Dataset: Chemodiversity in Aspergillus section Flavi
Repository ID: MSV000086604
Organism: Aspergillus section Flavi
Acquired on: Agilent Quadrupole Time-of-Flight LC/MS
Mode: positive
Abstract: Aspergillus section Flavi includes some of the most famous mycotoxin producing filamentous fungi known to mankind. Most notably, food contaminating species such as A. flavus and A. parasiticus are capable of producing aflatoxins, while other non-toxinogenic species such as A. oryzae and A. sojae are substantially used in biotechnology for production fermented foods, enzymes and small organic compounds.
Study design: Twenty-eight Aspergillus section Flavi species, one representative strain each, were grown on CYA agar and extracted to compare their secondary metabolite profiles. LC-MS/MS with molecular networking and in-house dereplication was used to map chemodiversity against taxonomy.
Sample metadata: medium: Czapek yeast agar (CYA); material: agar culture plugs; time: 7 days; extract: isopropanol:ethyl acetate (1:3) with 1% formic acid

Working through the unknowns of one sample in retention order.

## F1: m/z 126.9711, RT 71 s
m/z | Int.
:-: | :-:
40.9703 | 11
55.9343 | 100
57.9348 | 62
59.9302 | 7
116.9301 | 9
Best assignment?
Ion formula probably C3H5Cl2O+. This scan alone may not settle the call. Much of the strong signal is not assigned to this ion.

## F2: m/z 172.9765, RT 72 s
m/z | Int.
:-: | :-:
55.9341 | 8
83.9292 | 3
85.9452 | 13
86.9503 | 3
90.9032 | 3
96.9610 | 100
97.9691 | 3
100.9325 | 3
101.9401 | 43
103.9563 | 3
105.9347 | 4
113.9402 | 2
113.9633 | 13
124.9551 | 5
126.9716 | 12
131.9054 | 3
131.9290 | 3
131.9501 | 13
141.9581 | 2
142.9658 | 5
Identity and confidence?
Reads as inorganic or metal-containing ion.

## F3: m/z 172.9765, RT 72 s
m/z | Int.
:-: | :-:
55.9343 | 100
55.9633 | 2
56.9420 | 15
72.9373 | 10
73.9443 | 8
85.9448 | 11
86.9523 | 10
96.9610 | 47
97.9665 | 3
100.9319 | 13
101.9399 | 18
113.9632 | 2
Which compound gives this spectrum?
Reads as inorganic or metal-containing ion.

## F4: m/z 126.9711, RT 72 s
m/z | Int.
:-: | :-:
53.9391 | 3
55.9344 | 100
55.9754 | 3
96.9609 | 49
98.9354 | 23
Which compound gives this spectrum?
Reads as inorganic or metal-containing ion.

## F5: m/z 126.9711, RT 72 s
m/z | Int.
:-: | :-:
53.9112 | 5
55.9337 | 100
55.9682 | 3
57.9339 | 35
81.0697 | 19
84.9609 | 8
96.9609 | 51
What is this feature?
Reads as inorganic or metal-containing ion.

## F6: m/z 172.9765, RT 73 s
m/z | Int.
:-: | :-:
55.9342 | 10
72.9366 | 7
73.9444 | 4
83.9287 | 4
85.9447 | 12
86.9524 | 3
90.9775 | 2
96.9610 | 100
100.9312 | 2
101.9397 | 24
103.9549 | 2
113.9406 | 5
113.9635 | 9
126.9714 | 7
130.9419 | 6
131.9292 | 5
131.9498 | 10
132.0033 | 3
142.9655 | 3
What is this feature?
Reads as inorganic or metal-containing ion.

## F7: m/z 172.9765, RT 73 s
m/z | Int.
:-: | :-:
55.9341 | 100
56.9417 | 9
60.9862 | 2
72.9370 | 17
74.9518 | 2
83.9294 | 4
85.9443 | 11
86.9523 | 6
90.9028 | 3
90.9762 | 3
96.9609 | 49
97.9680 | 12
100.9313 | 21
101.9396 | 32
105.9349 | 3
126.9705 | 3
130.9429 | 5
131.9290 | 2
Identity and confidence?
Reads as inorganic or metal-containing ion.

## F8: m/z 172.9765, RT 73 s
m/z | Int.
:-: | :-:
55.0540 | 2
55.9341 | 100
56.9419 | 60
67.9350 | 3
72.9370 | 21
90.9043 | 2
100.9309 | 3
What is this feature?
Reads as inorganic or metal-containing ion.

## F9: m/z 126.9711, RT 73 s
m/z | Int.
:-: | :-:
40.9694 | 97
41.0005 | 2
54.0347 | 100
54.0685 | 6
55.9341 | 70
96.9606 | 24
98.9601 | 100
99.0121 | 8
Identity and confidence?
Reads as inorganic or metal-containing ion.

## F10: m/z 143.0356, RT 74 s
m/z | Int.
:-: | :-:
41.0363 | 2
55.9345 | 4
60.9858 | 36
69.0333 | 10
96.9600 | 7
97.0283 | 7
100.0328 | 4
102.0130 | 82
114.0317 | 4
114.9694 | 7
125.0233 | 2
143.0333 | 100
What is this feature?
By mass alone: 97.0283 C5H5O2+, 69.0333 C4H5O+. Formula: undetermined. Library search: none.

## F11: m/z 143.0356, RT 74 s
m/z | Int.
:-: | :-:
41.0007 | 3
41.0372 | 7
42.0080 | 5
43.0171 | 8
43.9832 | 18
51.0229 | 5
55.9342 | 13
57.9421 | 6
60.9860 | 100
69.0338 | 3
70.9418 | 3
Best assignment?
By mass alone: 51.0229 C4H3+. Formula: undetermined. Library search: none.

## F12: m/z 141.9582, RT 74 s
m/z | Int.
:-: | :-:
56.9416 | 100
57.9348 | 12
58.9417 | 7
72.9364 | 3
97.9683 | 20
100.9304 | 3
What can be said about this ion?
Reads as inorganic or metal-containing ion.

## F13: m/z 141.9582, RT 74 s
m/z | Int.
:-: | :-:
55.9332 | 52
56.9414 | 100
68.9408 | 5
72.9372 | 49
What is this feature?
Reads as inorganic or metal-containing ion.

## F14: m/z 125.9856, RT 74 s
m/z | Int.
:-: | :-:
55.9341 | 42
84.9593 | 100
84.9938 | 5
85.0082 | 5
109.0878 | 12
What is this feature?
Reads as inorganic or metal-containing ion.

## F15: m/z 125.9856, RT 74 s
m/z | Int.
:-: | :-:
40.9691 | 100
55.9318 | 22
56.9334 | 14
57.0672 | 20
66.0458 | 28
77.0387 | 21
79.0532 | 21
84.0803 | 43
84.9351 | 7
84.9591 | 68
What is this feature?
Reads as inorganic or metal-containing ion.
